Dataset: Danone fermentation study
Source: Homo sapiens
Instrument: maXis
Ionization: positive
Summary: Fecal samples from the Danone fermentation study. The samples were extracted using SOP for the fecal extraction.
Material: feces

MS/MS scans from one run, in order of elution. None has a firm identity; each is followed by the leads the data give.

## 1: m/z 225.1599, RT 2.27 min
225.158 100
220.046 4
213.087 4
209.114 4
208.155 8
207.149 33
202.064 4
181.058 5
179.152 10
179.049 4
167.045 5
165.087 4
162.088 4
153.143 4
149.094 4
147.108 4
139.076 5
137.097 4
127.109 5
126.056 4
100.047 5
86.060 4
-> Ion formula probably C12H21N2O2+.

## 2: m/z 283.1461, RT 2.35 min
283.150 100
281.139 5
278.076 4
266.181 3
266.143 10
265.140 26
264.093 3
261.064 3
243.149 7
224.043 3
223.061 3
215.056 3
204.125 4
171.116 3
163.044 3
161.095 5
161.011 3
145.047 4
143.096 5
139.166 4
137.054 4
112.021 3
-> No formula scored well. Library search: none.

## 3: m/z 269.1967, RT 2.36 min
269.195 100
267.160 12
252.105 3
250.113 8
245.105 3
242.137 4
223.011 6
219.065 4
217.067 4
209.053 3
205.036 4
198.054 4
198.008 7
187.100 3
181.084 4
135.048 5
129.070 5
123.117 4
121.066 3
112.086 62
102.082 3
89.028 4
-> By mass alone: 112.086 C5H10N3+. No formula scored well. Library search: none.

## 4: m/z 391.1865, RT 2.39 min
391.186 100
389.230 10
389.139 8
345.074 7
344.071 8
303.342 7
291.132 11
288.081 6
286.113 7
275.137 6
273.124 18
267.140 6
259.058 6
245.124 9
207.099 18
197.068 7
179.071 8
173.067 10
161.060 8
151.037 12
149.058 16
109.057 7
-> No formula scored well. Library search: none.

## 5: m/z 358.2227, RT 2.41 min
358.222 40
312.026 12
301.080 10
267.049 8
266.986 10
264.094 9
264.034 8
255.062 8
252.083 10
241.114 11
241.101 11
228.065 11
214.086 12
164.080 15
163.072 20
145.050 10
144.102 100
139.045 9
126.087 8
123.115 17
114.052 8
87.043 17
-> Ion formula probably C18H32NO6+.

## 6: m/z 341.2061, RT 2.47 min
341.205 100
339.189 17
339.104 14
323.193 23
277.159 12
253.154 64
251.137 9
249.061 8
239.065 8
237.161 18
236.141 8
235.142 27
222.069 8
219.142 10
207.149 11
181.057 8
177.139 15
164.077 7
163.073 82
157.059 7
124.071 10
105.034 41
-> Ion formula probably C17H29N2O5+. This scan alone may not settle the call.

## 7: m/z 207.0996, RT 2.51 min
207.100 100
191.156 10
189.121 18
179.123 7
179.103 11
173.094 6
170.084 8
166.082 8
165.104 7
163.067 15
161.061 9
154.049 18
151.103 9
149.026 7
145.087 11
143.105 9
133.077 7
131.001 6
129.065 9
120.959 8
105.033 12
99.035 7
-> Ion formula probably C10H16NaO3+. Another ion of the same compound would help confirm this.

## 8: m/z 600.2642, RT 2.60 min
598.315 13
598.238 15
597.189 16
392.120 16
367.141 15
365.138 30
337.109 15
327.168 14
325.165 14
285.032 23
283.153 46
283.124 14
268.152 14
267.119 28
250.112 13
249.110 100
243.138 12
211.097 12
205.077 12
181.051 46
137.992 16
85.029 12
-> Ion formula probably C28H42NO13+. This scan alone may not settle the call.

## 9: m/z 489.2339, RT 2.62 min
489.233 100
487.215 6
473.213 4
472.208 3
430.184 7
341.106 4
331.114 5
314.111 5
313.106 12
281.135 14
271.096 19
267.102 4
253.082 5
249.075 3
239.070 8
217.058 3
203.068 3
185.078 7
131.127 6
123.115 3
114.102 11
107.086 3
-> Precursor loses NH3 to 472.208. By mass alone: 114.102 C5H12N3+, 107.086 C8H11+. Candidate ion formulas, none certain: C24H33N4O7+ (85% of fragment height). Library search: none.

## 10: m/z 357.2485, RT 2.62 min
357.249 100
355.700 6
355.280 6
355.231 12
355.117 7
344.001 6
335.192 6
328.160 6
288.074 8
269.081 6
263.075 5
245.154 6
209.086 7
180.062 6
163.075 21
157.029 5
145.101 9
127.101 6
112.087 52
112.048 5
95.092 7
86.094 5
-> By mass alone: 145.101 C11H13+. No formula scored well. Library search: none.

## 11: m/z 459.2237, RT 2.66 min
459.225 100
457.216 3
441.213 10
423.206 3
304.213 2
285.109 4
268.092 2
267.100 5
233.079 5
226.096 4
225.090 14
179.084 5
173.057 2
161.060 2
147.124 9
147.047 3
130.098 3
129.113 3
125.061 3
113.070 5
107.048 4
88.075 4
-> Likely formula C23H30N4O6 ([M+H]+, ion C23H31N4O6+). (p = 0.80).
Peaks:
  107.048 C5H5N3+•
  113.070 C5H9N2O+
  129.113 C5H13N4+
  130.098 C5H12N3O+
  147.124 C5H15N4O+
  161.060 C10H9O2+
  173.057 C9H7N3O+•
  225.090 C15H13O2+
  267.100 C15H13N3O2+•
  268.092 C11H14N3O5+ (C12H17NO lost)
  285.109 C12H17N2O6+ (C11H14N2 lost)
  304.213 C18H28N2O2+•
  441.213 C23H29N4O5+ (H2O lost)
  459.225 C23H31N4O6+ precursor

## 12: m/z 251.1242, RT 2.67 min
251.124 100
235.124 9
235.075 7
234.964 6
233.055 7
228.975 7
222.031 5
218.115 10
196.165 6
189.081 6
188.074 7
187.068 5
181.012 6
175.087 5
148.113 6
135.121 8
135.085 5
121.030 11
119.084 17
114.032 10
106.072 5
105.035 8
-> Ion formula probably C12H20NaO4+. This scan alone may not settle the call.

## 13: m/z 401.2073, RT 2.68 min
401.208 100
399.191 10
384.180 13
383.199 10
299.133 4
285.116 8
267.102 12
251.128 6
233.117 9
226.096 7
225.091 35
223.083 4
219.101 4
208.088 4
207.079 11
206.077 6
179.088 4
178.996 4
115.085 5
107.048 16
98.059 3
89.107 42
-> Ion formula probably C22H29N2O5+. (p = 0.83).
Peaks:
  89.107 C4H13N2+
  107.048 C7H7O+
  219.101 C13H15O3+ (C9H14N2O2 lost)
  225.091 C15H13O2+ (C7H16N2O3 lost)
  233.117 C14H17O3+ (C8H12N2O2 lost)
  251.128 C14H19O4+ (C8H10N2O lost)
  267.102 C17H15O3+ (C5H14N2O2 lost)
  285.116 C20H15NO+•
  384.180 C22H26NO5+ (NH3 lost)
  401.208 C22H29N2O5+ precursor

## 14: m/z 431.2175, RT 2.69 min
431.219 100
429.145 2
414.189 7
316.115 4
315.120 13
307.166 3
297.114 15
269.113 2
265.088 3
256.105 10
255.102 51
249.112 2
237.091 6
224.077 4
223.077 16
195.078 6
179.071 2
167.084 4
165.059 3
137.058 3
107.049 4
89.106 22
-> Ion formula probably C23H31N2O6+. (p = 0.80).
Peaks:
  89.106 C4H13N2+
  107.049 C7H7O+
  179.071 C10H11O3+
  237.091 C16H13O2+ (C7H18N2O4 lost)
  249.112 C14H17O4+ (C9H14N2O2 lost)
  255.102 C16H15O3+ (C7H16N2O3 lost)
  269.113 C12H17N2O5+ (C11H14O lost)
  297.114 C21H15NO+•
  307.166 C16H23N2O4+ (C7H8O2 lost)
  414.189 C23H28NO6+ (NH3 lost)
  431.219 C23H31N2O6+ precursor

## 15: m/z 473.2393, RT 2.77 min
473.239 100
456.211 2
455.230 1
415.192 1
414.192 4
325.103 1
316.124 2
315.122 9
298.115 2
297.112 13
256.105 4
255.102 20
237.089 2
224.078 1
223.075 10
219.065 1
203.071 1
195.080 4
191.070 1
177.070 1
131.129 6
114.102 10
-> Precursor loses NH3 to 456.211. Candidate ion formulas, none certain: C24H33N4O6+ (94% of fragment height). Top candidate: [M+H]+ of C24H32N4O6. If C24H33N4O6+: main product ions: 456.211 C24H30N3O6+, 455.230 C24H31N4O5+, 414.192 C23H28NO6+, 315.122 C18H19O5+, 297.112 C18H17O4+, 255.102 C16H15O3+, 223.075 C15H11O2+, 203.071 C12H11O3+, 195.080 C14H11O+, 191.070 C11H11O3+, 177.070 C14H9+, 131.129 C5H15N4+, 114.102 C5H12N3+. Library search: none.

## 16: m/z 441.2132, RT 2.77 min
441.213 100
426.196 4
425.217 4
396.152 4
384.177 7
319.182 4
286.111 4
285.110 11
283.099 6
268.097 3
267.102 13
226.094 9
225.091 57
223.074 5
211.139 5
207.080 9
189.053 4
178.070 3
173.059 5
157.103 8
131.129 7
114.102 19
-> By mass alone: 131.129 C5H15N4+, 114.102 C5H12N3+. Candidate ion formulas, none certain: C23H29N4O5+ (81% of fragment height). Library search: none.

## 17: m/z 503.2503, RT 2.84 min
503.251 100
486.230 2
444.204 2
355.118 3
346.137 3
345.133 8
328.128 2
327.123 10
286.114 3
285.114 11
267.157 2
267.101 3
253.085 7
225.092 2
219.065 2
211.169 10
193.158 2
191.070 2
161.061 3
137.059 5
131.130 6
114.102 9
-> Likely formula C25H34N4O7 ([M+H]+, ion C25H35N4O7+). (p = 0.72).
Peaks:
  114.102 C5H12N3+
  131.130 C5H15N4+
  191.070 C11H11O3+
  193.158 C13H21O+
  211.169 C13H23O2+
  219.065 C12H11O4+
  253.085 C16H13O3+
  267.101 C17H15O3+
  267.157 C13H21N3O3+•
  327.123 C19H19O5+ (C6H16N4O2 lost)
  345.133 C19H21O6+ (C6H14N4O lost)
  355.118 C20H19O6+ (C5H16N4O lost)
  444.204 C24H30NO7+ (CH5N3 lost)
  503.251 C25H35N4O7+ precursor

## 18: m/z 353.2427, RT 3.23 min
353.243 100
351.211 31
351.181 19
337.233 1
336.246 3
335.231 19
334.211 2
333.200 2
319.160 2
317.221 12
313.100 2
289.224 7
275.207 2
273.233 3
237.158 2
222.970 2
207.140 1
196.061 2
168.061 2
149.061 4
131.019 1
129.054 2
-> Ion formula probably C19H33N2O4+.

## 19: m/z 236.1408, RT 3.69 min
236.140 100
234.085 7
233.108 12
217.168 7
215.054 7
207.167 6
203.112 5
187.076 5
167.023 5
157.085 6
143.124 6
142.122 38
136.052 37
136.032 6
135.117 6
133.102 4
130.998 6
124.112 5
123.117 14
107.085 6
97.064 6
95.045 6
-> By mass alone: 135.117 C10H15+, 133.102 C10H13+, 124.112 C8H14N+, 123.117 C9H15+, 107.085 C8H11+. No formula scored well. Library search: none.

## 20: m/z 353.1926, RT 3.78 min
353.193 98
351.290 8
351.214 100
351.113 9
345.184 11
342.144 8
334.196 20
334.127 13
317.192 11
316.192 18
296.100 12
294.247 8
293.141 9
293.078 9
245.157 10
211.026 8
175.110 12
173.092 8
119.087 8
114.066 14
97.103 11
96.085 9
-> No formula scored well. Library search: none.

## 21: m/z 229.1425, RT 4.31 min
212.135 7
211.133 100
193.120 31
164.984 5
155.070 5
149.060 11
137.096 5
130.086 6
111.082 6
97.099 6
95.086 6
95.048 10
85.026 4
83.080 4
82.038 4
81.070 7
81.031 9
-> Ion formula probably C12H21O4+. (p = 0.79).
Peaks:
  81.070 C6H9+ (C6H12O4 lost)
  95.048 C6H7O+ (C6H14O3 lost)
  95.086 C7H11+ (C5H10O4 lost)
  137.096 C9H13O+ (C3H8O3 lost)
  149.060 C9H9O2+ (C3H12O2 lost)
  155.070 C8H11O3+ (C4H10O lost)
  211.133 C12H19O3+ (H2O lost)

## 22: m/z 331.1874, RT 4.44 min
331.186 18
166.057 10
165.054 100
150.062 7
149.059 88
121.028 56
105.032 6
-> Ion formula probably C18H28NaO4+. This scan alone may not settle the call. (p = 0.84).
Peaks:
  121.028 C7H5O2+
  149.059 C9H9O2+ (C9H19NaO2 lost)
  165.054 C9H9O3+ (C9H19NaO lost)
  331.186 C18H28NaO4+ precursor
